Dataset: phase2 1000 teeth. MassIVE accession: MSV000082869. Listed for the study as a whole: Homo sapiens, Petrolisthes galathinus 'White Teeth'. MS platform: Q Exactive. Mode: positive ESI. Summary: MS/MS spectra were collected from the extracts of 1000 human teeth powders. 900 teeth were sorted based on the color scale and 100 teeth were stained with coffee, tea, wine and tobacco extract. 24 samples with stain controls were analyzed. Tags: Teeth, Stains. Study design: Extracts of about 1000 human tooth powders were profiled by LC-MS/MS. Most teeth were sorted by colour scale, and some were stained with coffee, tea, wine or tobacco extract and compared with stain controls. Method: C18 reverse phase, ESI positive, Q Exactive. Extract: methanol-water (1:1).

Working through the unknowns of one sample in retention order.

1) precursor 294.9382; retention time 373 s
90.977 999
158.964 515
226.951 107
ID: Reads as inorganic or metal-containing ion. Estimated probability 0.80.

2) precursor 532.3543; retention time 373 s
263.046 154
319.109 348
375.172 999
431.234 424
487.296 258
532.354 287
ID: Ion formula probably C24H54NO9S+. A better scan would help confirm this.

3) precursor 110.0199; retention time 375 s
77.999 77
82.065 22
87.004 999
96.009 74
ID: Probably not a sample metabolite as such: magnesium adduct ion, MgC2H4N3O+. A better scan would help confirm this. Estimated probability 0.90.

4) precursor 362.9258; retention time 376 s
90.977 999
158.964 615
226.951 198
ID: Reads as inorganic or metal-containing ion. Estimated probability 0.80.

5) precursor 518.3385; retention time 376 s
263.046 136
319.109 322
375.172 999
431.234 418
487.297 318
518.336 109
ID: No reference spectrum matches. Ranked ion formulas (unconfirmed): C30H49NO4P+ (score 0.37, explains 100%). Neutral losses: CH5N to 487.297.

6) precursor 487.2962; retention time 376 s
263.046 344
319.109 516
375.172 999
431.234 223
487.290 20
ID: [M+H]+ of C29H43O4P; best candidate, uncertain: CC(C)(C)c1cc2c(c(C(C)(C)C)c1)OP(=O)(O)Oc1c(cc(C(C)(C)C)cc1C(C)(C)C)C2. Likely class: Organic phosphoric acids and derivatives. Estimated probability 0.54.
Annotated peaks: 431.234: C25H36O4P+ (loss of C4H8) | 375.172: C21H28O4P+ | 319.109: C17H20O4P+ | 263.046: C13H12O4P+
Chance of each structure for C29H43O4P [M+H]+: CC(C)(C)c1cc2c(c(C(C)(C)C)c1)OP(=O)(O)Oc1c(cc(C(C)(C)C)cc1C(C)(C)C)C2: 54% | CC(C)(C)c1ccc2c(C(C)(C)C)c1Cc1c(C(C)(C)C)ccc(c1C(C)(C)C)OP(=O)(O)O2: 4% | COP1(=O)Oc2c(cc(C(C)(C)C)cc2C(C)(C)C)-c2cc(C(C)(C)C)cc(C(C)(C)C)c2O1: 4% | CC(C)(C)c1cc2c(c(C(C)(C)C)c1)Cc1c(cc(C(C)(C)C)cc1C(C)(C)C)OP(=O)(O)O2: 4% | something else: 34%

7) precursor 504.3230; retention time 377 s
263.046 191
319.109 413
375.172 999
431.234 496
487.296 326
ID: [M+NH4]+ of C29H43O4P; best candidate, uncertain: CC(C)(C)c1cc2c(c(C(C)(C)C)c1)OP(=O)(O)Oc1c(cc(C(C)(C)C)cc1C(C)(C)C)C2. Estimated probability 0.63.
Annotated peaks: 487.296: C29H44O4P+ (loss of NH3) | 431.234: C25H36O4P+ (loss of C4H11N) | 375.172: C21H28O4P+ | 319.109: C17H20O4P+ | 263.046: C13H12O4P+
Chance of each structure for C29H43O4P [M+NH4]+: CC(C)(C)c1cc2c(c(C(C)(C)C)c1)OP(=O)(O)Oc1c(cc(C(C)(C)C)cc1C(C)(C)C)C2: 63% | something else: 37%

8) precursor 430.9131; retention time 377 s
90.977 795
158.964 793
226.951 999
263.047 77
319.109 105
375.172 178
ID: Reads as inorganic or metal-containing ion. Estimated probability 0.80.

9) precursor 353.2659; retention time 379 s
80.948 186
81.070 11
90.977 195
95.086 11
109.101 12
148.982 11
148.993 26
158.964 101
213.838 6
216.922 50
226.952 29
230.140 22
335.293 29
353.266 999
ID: Ion formula C19H38NaO4+; adduct and structure open. A better scan would help confirm this.

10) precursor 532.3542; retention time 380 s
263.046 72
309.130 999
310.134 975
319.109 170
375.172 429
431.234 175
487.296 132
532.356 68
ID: Ion formula probably C24H54NO9S+. A better scan would help confirm this. Some main peaks are unassigned, so the spectrum may be mixed.

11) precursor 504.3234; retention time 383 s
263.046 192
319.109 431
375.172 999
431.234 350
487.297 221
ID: [M+NH4]+ of C29H43O4P; best candidate, uncertain: CC(C)(C)c1cc2c(c(C(C)(C)C)c1)OP(=O)(O)Oc1c(cc(C(C)(C)C)cc1C(C)(C)C)C2. Estimated probability 0.63.
Annotated peaks: 487.297: C29H44O4P+ (loss of NH3) | 431.234: C25H36O4P+ (loss of C4H11N) | 375.172: C21H28O4P+ | 319.109: C17H20O4P+ | 263.046: C13H12O4P+
Chance of each structure for C29H43O4P [M+NH4]+: CC(C)(C)c1cc2c(c(C(C)(C)C)c1)OP(=O)(O)Oc1c(cc(C(C)(C)C)cc1C(C)(C)C)C2: 63% | something else: 37%

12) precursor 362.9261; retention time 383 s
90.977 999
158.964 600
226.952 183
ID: Reads as inorganic or metal-containing ion. Estimated probability 0.80.

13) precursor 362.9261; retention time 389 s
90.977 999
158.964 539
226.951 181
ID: Reads as inorganic or metal-containing ion. Estimated probability 0.80.

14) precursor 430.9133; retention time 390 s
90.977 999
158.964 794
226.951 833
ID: Probably not a sample metabolite as such: salt cluster ion, C6H6O12Na7+. Estimated probability 0.84.

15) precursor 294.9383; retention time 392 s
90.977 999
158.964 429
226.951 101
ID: Reads as inorganic or metal-containing ion. Estimated probability 0.80.
